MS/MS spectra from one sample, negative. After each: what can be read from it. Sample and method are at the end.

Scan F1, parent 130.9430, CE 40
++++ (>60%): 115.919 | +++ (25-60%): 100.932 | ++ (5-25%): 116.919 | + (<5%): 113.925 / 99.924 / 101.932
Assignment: Reads as inorganic or metal-containing ion. Confidence 0.80. It comes off at 9.5 min.

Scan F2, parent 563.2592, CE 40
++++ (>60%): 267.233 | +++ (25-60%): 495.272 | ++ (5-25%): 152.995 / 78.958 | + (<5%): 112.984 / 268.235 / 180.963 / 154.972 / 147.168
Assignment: Probably LPG 17:1, C23H45O9P, as [M-H+HCOONa]-. This ion alone may not settle the call. Confidence 0.83. It comes off at 9.5 min.
Peaks: m/z 267.233 C17H31O2- | m/z 112.984 C2H2NaO4- | m/z 78.958 O3P-

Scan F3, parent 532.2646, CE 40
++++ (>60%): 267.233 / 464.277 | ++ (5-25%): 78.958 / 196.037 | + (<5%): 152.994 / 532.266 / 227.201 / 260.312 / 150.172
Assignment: Tentative composition C25H43NO9P-. This ion alone may not settle the call. Confidence 0.68. It comes off at 9.6 min.
Peaks: m/z 532.266 precursor | m/z 267.233 C17H31O2- | m/z 152.994 C3H6O5P- | m/z 78.958 O3P-

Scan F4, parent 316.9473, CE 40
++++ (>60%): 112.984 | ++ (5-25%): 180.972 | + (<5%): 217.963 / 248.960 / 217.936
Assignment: Reads as salt cluster ion (C5HO6F6Na2-). Confidence 0.95. It comes off at 9.5 min.

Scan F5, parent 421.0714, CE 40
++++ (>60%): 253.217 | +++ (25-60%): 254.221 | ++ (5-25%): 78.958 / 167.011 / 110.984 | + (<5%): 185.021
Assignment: Reads as multiply charged ion. This ion alone may not settle the call. Confidence 0.90. The spectrum may be mixed. It comes off at 9.5 min.

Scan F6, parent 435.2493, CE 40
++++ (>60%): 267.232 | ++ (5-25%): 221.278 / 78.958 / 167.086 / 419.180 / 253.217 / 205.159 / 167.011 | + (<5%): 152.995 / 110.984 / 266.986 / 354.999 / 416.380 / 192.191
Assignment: C21H40O7P-; most likely C21H41O7P as [M-H]-. No structure assigned. Likely class: Glycerophospholipids. Confidence 0.84. It comes off at 9.5 min.
Possible structures for C21H41O7P [M-H]- (probability): CCCCCCCC=CCCCCCCCC(=O)OCC(O)COP(=O)(O)OC (in silico) 0.14 | something else 0.86
Peaks: m/z 267.232 C17H31O2- | m/z 253.217 C16H29O2- | m/z 205.159 C14H21O- | m/z 167.086 C13H11- | m/z 167.011 C4H8O5P- | m/z 152.995 C3H6O5P- | m/z 110.984 CH4O4P- | m/z 78.958 O3P-

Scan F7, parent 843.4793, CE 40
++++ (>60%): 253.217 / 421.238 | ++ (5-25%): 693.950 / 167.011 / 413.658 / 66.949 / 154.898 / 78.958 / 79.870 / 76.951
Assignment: C40H77O14P2-; most likely C20H39O7P as [2M-H]-. No structure assigned. This ion alone may not settle the call. Confidence 0.85. It comes off at 9.5 min.
Peaks: m/z 253.217 C16H29O2- | m/z 78.958 O3P-

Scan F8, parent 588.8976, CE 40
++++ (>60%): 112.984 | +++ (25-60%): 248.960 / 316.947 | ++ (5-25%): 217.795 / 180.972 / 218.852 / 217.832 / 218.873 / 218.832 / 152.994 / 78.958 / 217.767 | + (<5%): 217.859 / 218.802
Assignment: Reads as inorganic or metal-containing ion. Confidence 0.80. It comes off at 9.5 min.

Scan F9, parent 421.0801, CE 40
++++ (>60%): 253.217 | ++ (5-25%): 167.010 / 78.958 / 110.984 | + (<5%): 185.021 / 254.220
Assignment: Reads as multiply charged ion. This ion alone may not settle the call. Confidence 0.90. The spectrum may be mixed. It comes off at 9.5 min.

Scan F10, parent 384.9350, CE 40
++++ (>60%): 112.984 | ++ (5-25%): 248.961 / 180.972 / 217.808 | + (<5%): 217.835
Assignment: Reads as salt cluster ion (C6O6F9Na2-). Confidence 0.96. It comes off at 9.5 min.

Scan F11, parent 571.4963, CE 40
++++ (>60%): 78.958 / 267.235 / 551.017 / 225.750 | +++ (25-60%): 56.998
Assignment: Tentative composition C34H68ClN2O2-. This ion alone may not settle the call. It comes off at 9.5 min.

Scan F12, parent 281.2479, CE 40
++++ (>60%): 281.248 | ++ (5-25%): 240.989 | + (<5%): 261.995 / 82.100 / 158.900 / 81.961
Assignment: The ion is C18H33O2-. A better scan would help confirm this. It comes off at 9.5 min.

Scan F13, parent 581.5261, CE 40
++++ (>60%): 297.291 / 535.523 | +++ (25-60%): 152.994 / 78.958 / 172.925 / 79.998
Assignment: Tentative composition C35H69N2O4-. It comes off at 9.5 min.

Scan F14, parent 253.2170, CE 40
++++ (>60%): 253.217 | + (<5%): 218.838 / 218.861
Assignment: Tentative composition C16H29O2-. A better scan would help confirm this. It comes off at 9.5 min.

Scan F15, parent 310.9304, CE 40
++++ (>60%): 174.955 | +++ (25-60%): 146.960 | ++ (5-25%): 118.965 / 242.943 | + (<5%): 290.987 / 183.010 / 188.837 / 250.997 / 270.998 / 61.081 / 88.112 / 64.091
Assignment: Reads as inorganic or metal-containing ion. Confidence 0.80. It comes off at 9.5 min.

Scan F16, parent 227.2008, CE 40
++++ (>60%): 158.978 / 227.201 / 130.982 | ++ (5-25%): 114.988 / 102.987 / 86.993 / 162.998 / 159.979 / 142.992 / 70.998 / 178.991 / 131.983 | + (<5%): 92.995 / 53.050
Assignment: The ion is C14H27O2-. May be an in-source fragment. Some main peaks are unassigned, so the spectrum may be mixed. The spectrum may be mixed. It comes off at 9.5 min.

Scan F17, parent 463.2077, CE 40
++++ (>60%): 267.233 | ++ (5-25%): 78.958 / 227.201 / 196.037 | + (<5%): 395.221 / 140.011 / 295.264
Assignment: C19H37NaO9P-; most likely C18H37O7P as [M-H+HCOONa]-. No structure assigned. This ion alone may not settle the call. Confidence 0.78. It comes off at 9.5 min.
Peaks: m/z 395.221 C18H36O7P- loss of CHNaO2 | m/z 267.233 C17H31O2- | m/z 227.201 C14H27O2- | m/z 78.958 O3P-

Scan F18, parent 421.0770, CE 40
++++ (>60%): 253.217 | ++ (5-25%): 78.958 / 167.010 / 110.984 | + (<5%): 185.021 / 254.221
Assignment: Reads as multiply charged ion. This ion alone may not settle the call. Confidence 0.90. The spectrum may be mixed. It comes off at 9.5 min.

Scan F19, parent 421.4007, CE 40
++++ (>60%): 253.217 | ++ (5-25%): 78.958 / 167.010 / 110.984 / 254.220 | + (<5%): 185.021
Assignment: C28H53O2-; most likely C28H54O2 as [M-H]-. No structure assigned. A better scan would help confirm this. Confidence 0.71. It comes off at 9.5 min.
Possible structures for C28H54O2 [M-H]- (probability): dodecyl hexadec-11-enoate, CCCCC=CCCCCCCCCCC(=O)OCCCCCCCCCCCC 0.26 | something else 0.74
Peaks: m/z 253.217 C16H29O2-

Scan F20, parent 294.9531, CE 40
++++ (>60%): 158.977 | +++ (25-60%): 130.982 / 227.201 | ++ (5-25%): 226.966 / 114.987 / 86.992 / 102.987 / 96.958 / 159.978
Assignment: Reads as inorganic or metal-containing ion. Confidence 0.80. It comes off at 9.6 min.

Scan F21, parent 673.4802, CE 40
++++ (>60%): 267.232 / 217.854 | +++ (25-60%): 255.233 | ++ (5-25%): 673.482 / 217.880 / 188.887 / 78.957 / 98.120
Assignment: C37H70O8P-; most likely C37H71O8P as [M-H]-. No structure assigned. Confidence 0.93. It comes off at 9.5 min.
Possible structures for C37H71O8P [M-H]- (probability): CCCCCCCC=CCCCCCCCC(=O)OC(COC(=O)CCCCCCCCCCCCCCC)COP(=O)(O)OC 0.16 | something else 0.84
Peaks: m/z 673.482 precursor | m/z 267.232 C17H31O2- | m/z 255.233 C16H31O2- | m/z 78.957 O3P-

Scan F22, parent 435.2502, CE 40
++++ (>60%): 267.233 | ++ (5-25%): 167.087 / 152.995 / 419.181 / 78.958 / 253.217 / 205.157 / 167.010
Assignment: C21H40O7P-; most likely C21H41O7P as [M-H]-. No structure assigned. Confidence 0.86. The spectrum may be mixed. It comes off at 9.6 min.
Possible structures for C21H41O7P [M-H]- (probability): CCCCCCCC=CCCCCCCCC(=O)OCC(O)COP(=O)(O)OC (in silico) 0.14 | something else 0.86
Peaks: m/z 267.233 C17H31O2- | m/z 253.217 C16H29O2- | m/z 205.157 C14H21O- | m/z 167.087 C13H11- | m/z 167.010 C4H8O5P- | m/z 152.995 C3H6O5P- | m/z 78.958 O3P-

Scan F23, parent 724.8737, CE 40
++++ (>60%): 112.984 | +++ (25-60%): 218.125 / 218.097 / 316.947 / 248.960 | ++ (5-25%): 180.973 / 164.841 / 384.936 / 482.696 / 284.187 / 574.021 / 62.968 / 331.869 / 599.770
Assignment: Reads as salt cluster ion (C11H7O18F6Na8-). A better scan would help confirm this. Confidence 0.85. It comes off at 9.6 min.

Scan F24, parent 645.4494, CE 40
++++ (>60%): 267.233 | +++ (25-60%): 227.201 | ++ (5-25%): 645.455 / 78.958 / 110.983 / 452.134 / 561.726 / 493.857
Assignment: C35H66O8P-; most likely C35H67O8P as [M-H]-. No structure assigned. Confidence 0.96. It comes off at 9.6 min.
Possible structures for C35H67O8P [M-H]- (probability): CCCCCCCC=CCCCCCCCC(=O)OC(COC(=O)CCCCCCCCCCCCC)COP(=O)(O)OC 0.26 | something else 0.74
Peaks: m/z 267.233 C17H31O2- | m/z 227.201 C14H27O2- | m/z 110.983 CH4O4P- | m/z 78.958 O3P-

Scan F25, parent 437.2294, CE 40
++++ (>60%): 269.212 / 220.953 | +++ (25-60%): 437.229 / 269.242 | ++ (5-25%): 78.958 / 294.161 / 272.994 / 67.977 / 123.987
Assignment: Tentative composition C20H38O8P-. A better scan would help confirm this. The spectrum may be mixed. It comes off at 9.6 min.

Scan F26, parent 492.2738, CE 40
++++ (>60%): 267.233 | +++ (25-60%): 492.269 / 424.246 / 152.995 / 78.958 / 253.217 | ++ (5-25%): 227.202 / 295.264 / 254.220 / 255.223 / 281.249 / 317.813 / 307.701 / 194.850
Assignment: Tentatively CCCCCCC=CCCCCCCCC(=O)OCC(O)COP(=O)(O)OCCNC(C)=O or a related isomer (C23H44NO8P, [M-H]-). Confidence 0.51. It comes off at 9.5 min.
Peaks: m/z 492.269 precursor | m/z 424.246 C19H39NO7P- loss of C4H4O | m/z 295.264 C19H35O2- | m/z 281.249 C18H33O2- | m/z 267.233 C17H31O2- | m/z 253.217 C16H29O2- | m/z 227.202 C14H27O2- | m/z 152.995 C3H6O5P- | m/z 78.958 O3P-

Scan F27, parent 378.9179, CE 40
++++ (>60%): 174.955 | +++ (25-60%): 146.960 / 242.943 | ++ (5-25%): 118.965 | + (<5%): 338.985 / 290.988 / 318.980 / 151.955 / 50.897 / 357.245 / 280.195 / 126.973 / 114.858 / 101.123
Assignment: Reads as inorganic or metal-containing ion. Confidence 0.80. It comes off at 9.5 min.

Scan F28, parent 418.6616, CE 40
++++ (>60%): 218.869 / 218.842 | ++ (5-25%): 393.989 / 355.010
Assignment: Reads as inorganic or metal-containing ion. Confidence 0.65. It comes off at 9.5 min.

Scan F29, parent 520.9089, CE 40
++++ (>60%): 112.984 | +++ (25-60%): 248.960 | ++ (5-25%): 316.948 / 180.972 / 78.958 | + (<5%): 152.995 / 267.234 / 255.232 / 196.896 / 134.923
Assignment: Reads as inorganic or metal-containing ion. Confidence 0.80. It comes off at 9.5 min.

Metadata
Organism: Edwardsiella tarda
Acquired on: Agilent 6470A
Medium: M9 minimal medium
Material: Bacterial cells
Strain: ATCC 15947
Time: 5 h
Treatment: exogenous L-arginine
Sample: sample source: Wild-type
Data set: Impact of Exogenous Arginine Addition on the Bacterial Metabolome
